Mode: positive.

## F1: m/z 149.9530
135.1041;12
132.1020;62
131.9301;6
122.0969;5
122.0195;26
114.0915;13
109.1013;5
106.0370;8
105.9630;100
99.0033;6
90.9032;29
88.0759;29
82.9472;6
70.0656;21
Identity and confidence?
Likely inorganic or metal-containing ion. A better scan would help confirm this. (p = 0.78). It comes off at 0.3 min.

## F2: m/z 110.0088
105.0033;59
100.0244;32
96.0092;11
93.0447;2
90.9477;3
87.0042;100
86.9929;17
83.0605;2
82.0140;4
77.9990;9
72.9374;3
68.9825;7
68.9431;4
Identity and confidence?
Reads as magnesium adduct ion (MgC3H4NO2+). (p = 0.83). It comes off at 0.3 min.

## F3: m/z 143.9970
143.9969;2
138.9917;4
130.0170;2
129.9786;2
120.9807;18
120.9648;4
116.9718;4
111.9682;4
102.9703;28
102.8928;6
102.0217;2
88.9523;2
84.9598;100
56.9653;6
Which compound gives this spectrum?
Reads as calcium adduct ion (CaC4H5N2Na+). (p = 0.80). It comes off at 0.3 min.

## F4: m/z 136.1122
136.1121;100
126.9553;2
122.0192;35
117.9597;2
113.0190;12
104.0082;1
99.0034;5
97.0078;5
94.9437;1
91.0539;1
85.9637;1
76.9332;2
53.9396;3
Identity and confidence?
Tentative composition C9H14N+. It comes off at 0.4 min.

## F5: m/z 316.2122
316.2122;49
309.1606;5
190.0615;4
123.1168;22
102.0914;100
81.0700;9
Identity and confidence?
C16H30NO5+; most likely C16H29NO5 as [M+H]+. No structure assigned. A better scan would help confirm this. (p = 0.80). It comes off at 2.0 min.
Peaks: 316.2122 = C16H30NO5+ (precursor) | 123.1168 = C9H15+ | 102.0914 = C5H12NO+ | 81.0700 = C6H9+

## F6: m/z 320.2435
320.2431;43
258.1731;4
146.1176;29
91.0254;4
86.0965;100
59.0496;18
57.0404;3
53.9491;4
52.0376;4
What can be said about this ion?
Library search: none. Candidate ion formulas, none certain: C16H34NO5+, score 0.65. It comes off at 2.5 min.

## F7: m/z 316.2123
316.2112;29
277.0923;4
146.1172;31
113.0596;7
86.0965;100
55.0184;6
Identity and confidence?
C16H30NO5+; most likely C16H29NO5 as [M+H]+. No structure assigned. A better scan would help confirm this. (p = 0.74). It comes off at 3.1 min.
Peaks: 316.2112 = C16H30NO5+ (precursor) | 146.1172 = C7H16NO2+ | 113.0596 = C6H9O2+ | 86.0965 = C5H12N+ | 55.0184 = C3H3O+
Ranked candidates for C16H29NO5 [M+H]+: CC(C)CC(NC(=O)CCCCCCCCC(=O)O)C(=O)O (in silico): 0.08 | CCC(C)C(NC(=O)CCCCCCCCC(=O)O)C(=O)O (in silico): 0.04 | none of these: 0.88

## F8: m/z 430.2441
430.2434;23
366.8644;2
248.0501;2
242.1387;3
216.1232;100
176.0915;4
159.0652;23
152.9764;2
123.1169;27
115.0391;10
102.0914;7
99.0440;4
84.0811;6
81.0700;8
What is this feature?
Likely COC(=O)CCC(=O)OCCN1C(C)(C)CC(OC(=O)CCC(=O)OC)CC1(C)C (C21H35NO8, [M+H]+). Likely class: Carboxylic acids and derivatives. (p = 0.77). It comes off at 3.1 min.
Peaks: 430.2434 = C21H36NO8+ (precursor) | 216.1232 = C10H18NO4+ | 176.0915 = C7H14NO4+ | 159.0652 = C7H11O4+ (*CCOC(=O)CCC(=O)OC) | 123.1169 = C9H15+ | 115.0391 = C5H7O3+ (*C(=O)CCC(=O)OC) | 102.0914 = C5H12NO+ | 84.0811 = C5H10N+ tetrahydropyridinium (piperidine type) | 81.0700 = C6H9+
Ranked candidates for C21H35NO8 [M+H]+: COC(=O)CCC(=O)OCCN1C(C)(C)CC(OC(=O)CCC(=O)OC)CC1(C)C: 0.77 | none of these: 0.23

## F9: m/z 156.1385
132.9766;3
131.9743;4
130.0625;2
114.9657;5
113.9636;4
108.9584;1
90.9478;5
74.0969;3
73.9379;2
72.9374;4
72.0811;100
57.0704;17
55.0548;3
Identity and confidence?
C9H18NO+; most likely C9H17NO as [M+H]+. No structure assigned. (p = 0.72). It comes off at 3.3 min.
Peaks: 72.0811 = C4H10N+ (C5H8O lost) | 57.0704 = C4H9+ (C5H9NO lost)

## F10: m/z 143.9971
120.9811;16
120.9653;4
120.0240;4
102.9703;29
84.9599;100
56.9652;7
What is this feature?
Likely inorganic or metal-containing ion. (p = 0.80). It comes off at 4.2 min.

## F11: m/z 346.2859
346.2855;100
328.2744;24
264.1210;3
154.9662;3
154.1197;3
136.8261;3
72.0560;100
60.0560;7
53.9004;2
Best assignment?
Tentative composition C21H36N3O+. (p = 0.74). It comes off at 4.2 min.
Peaks: 346.2855 = C21H36N3O+ (precursor) | 328.2744 = C21H34N3+ (H2O lost)

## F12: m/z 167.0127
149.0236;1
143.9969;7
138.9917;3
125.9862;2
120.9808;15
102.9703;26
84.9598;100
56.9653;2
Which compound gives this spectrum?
Likely inorganic or metal-containing ion. (p = 0.80). It comes off at 4.4 min.

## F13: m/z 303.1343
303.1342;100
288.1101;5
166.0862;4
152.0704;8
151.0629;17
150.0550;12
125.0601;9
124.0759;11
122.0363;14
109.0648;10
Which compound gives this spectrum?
Tentatively bis(2,5-dimethoxyphenyl)diazene, COc1ccc(OC)c(N=Nc2cc(OC)ccc2OC)c1 or a related isomer (C16H18N2O4, [M+H]+). (p = 0.52). It comes off at 4.7 min.
Peaks: 303.1342 = C16H19N2O4+ (precursor) | 288.1101 = C15H16N2O4+• | 166.0862 = C9H12NO2+ | 152.0704 = C8H10NO2+ | 151.0629 = C8H9NO2+• | 150.0550 = C8H8NO2+ | 125.0601 = C7H9O2+ | 124.0759 = C7H10NO+ | 122.0363 = C7H6O2+• | 109.0648 = C7H9O+
Ranked candidates for C16H18N2O4 [M+H]+: bis(2,5-dimethoxyphenyl)diazene, COc1ccc(OC)c(N=Nc2cc(OC)ccc2OC)c1: 0.22 | bis(2,4-dimethoxyphenyl)diazene, COc1ccc(N=Nc2ccc(OC)cc2OC)c(OC)c1: 0.11 | bis(2,6-dimethoxyphenyl)diazene, COc1cccc(OC)c1N=Nc1c(OC)cccc1OC: 0.03 | COc1ccc(CO)cc1N=Nc1cc(CO)ccc1OC: 0.03 | none of these: 0.61

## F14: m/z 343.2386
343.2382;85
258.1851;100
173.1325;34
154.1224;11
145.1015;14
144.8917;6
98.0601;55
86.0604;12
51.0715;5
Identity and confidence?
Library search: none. Candidate ion formulas, none certain: C21H31N2O2+, score 0.64. The first would be C21H30N2O2 as [M+H]+. Under C21H31N2O2+: fragments: 258.1851 C17H24NO+, 173.1325 C13H17+, 154.1224 C9H16NO+, 145.1015 C11H13+, 98.0601 C5H8NO+, 86.0604 C4H8NO+. It comes off at 4.9 min.

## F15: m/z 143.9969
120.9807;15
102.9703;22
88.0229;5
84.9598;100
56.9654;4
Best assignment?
Likely inorganic or metal-containing ion. (p = 0.80). It comes off at 5.1 min.

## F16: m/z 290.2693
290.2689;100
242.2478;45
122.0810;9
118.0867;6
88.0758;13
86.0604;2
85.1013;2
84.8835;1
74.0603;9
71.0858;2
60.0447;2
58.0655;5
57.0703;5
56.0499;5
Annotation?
C16H36NO3+; most likely C16H35NO3 as [M+H]+. No structure assigned. (p = 0.90). It comes off at 5.1 min.
Peaks: 290.2689 = C16H36NO3+ (precursor) | 242.2478 = C15H32NO+ (CH4O2 lost) | 122.0810 = C4H12NO3+ | 118.0867 = C5H12NO2+ | 88.0758 = C4H10NO+ | 85.1013 = C6H13+ | 74.0603 = C3H8NO+ | 71.0858 = C5H11+ | 58.0655 = C3H8N+ | 57.0703 = C4H9+ | 56.0499 = C3H6N+
Ranked candidates for C16H35NO3 [M+H]+: N,N-bis(2-hydroxyethyl)dodecan-1-amine oxide, CCCCCCCCCCCC[N+]([O-])(CCO)CCO: 0.49 | none of these: 0.51

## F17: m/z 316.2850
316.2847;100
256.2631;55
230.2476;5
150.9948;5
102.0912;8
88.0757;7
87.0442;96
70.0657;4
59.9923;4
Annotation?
Tentatively 2-[dodecyl(2-hydroxyethyl)amino]ethyl acetate, CCCCCCCCCCCCN(CCO)CCOC(C)=O or a related isomer (C18H37NO3, [M+H]+). (p = 0.51). It comes off at 5.4 min.
Peaks: 316.2847 = C18H38NO3+ (precursor) | 256.2631 = C16H34NO+ (C2H4O2 lost) | 230.2476 = C14H32NO+ (C4H6O2 lost) | 102.0912 = C5H12NO+ | 88.0757 = C4H10NO+ | 87.0442 = C4H7O2+ | 70.0657 = C4H8N+
Ranked candidates for C18H37NO3 [M+H]+: 2-[dodecyl(2-hydroxyethyl)amino]ethyl acetate, CCCCCCCCCCCCN(CCO)CCOC(C)=O: 0.35 | none of these: 0.65

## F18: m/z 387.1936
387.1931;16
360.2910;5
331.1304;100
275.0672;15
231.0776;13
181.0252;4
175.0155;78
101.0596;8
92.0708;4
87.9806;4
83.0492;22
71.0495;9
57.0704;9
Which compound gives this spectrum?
Tentative composition C21H27N2O5+. It comes off at 5.5 min.

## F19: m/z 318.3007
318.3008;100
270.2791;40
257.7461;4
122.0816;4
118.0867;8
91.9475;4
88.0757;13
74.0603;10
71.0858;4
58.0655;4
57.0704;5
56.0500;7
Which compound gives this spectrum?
Tentatively N,N-bis(2-hydroxyethyl)tetradecan-1-amine oxide, CCCCCCCCCCCCCC[N+]([O-])(CCO)CCO or a related isomer (C18H39NO3, [M+H]+). Likely class: Organonitrogen compounds. (p = 0.68). It comes off at 5.8 min.
Peaks: 318.3008 = C18H40NO3+ (precursor) | 270.2791 = C17H36NO+ (CH4O2 lost) | 122.0816 = C4H12NO3+ | 118.0867 = C5H12NO2+ | 88.0757 = C4H10NO+ | 74.0603 = C3H8NO+ | 71.0858 = C5H11+ | 58.0655 = C3H8N+ | 57.0704 = C4H9+ | 56.0500 = C3H6N+
Ranked candidates for C18H39NO3 [M+H]+: N,N-bis(2-hydroxyethyl)tetradecan-1-amine oxide, CCCCCCCCCCCCCC[N+]([O-])(CCO)CCO: 0.68 | none of these: 0.32

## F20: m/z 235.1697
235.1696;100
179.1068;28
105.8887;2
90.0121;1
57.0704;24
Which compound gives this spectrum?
C15H23O2+; most likely C15H22O2 as [M+H]+. No structure assigned. (p = 0.82). It comes off at 6.3 min.
Peaks: 235.1696 = C15H23O2+ (precursor) | 179.1068 = C11H15O2+ (C4H8 lost) | 57.0704 = C4H9+
Ranked candidates for C15H22O2 [M+H]+: 3,5-Ditert-butyl-4-hydroxybenzaldehyde, CC(C)(C)c1cc(C=O)cc(C(C)(C)C)c1O: 0.39 | 3,5-Di-tert-butylsalicylaldehyde, CC(C)(C)c1cc(C=O)c(O)c(C(C)(C)C)c1: 0.06 | none of these: 0.55

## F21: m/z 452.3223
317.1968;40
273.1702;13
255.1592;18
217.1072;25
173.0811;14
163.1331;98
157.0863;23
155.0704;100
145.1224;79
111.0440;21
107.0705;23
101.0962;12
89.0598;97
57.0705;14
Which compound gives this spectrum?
Likely Bis[2-(2-butoxyethoxy)ethyl] hexandioate, CCCCOCCOCCOC(=O)CCCCC(=O)OCCOCCOCCCC (C22H42O8, [M+NH4]+). (p = 0.70). It comes off at 6.4 min.
Peaks: 217.1072 = C10H17O5+ | 173.0811 = C8H13O4+ | 163.1331 = C8H19O3+ (*OCCOCCOCCCC) | 157.0863 = C8H13O3+ | 155.0704 = C8H11O3+ | 145.1224 = C8H17O2+ (*CCOCCOCCCC) | 111.0440 = C6H7O2+ | 107.0705 = C4H11O3+ | 101.0962 = C6H13O+ (*CCOCCCC) | 89.0598 = C4H9O2+ | 57.0705 = C4H9+ (*CCCC)
Ranked candidates for C22H42O8 [M+NH4]+: Bis[2-(2-butoxyethoxy)ethyl] hexandioate, CCCCOCCOCCOC(=O)CCCCC(=O)OCCOCCOCCCC: 0.70 | none of these: 0.30

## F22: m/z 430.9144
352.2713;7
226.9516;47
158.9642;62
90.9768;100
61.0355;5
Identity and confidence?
Reads as salt cluster ion (C6H6O12Na7+). (p = 0.84). It comes off at 6.7 min.

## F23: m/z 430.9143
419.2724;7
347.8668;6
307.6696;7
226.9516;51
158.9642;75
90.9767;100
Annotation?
Reads as salt cluster ion (C6H6O12Na7+). (p = 0.84). It comes off at 7.1 min.

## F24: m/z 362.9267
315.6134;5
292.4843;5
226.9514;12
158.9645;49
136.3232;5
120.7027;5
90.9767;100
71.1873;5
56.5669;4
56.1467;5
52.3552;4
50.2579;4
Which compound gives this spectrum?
Reads as salt cluster ion (C5H5O10Na6+). (p = 0.94). It comes off at 7.3 min.

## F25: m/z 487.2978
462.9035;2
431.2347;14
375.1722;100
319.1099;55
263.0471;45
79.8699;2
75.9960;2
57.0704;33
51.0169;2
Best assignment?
Tentatively CC(C)(C)c1cc2c(c(C(C)(C)C)c1)OP(=O)(O)Oc1c(cc(C(C)(C)C)cc1C(C)(C)C)C2 (C29H43O4P, [M+H]+). (p = 0.53). It comes off at 7.3 min.
Peaks: 431.2347 = C25H36O4P+ (C4H8 lost) | 375.1722 = C21H28O4P+ | 319.1099 = C17H20O4P+ | 263.0471 = C13H12O4P+ | 57.0704 = C4H9+
Ranked candidates for C29H43O4P [M+H]+: CC(C)(C)c1cc2c(c(C(C)(C)C)c1)OP(=O)(O)Oc1c(cc(C(C)(C)C)cc1C(C)(C)C)C2: 0.53 | CC(C)(C)c1ccc2c(C(C)(C)C)c1Cc1c(C(C)(C)C)ccc(c1C(C)(C)C)OP(=O)(O)O2: 0.04 | COP1(=O)Oc2c(cc(C(C)(C)C)cc2C(C)(C)C)-c2cc(C(C)(C)C)cc(C(C)(C)C)c2O1: 0.04 | CC(C)(C)c1cc2c(c(C(C)(C)C)c1)Cc1c(cc(C(C)(C)C)cc1C(C)(C)C)OP(=O)(O)O2: 0.04 | none of these: 0.35

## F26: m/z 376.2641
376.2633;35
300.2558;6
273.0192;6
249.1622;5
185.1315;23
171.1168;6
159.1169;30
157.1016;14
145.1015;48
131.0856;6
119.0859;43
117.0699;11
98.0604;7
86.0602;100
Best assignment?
Tentative composition C26H34NO+. (p = 0.58). It comes off at 7.3 min.
Peaks: 376.2633 = C26H34NO+ (precursor) | 185.1315 = C14H17+ | 171.1168 = C13H15+ | 159.1169 = C12H15+ | 157.1016 = C12H13+ | 145.1015 = C11H13+ | 131.0856 = C10H11+ | 119.0859 = C9H11+ | 117.0699 = C9H9+ | 98.0604 = C5H8NO+ | 86.0602 = C4H8NO+

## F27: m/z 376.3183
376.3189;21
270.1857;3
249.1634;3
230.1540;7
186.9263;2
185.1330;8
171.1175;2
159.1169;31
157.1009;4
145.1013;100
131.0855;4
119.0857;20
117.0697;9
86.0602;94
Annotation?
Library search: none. No formula scored well. It comes off at 7.4 min.

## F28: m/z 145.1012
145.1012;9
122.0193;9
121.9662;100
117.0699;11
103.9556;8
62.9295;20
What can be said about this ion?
Ion formula C11H13+; adduct and structure open. A better scan would help confirm this. Much of the strong signal is not assigned to this ion. It comes off at 7.4 min.

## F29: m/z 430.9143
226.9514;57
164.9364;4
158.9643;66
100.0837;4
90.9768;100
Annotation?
Reads as salt cluster ion (C6H6O12Na7+). (p = 0.84). It comes off at 7.5 min.

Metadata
Source given for the study: environmental samples
Instrument: Q Exactive
Method: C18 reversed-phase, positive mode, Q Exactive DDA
Material: soil
Title: Earth Microbiome Project - EMP500 - Metabolomics v2 - Q-Exactive
Accession: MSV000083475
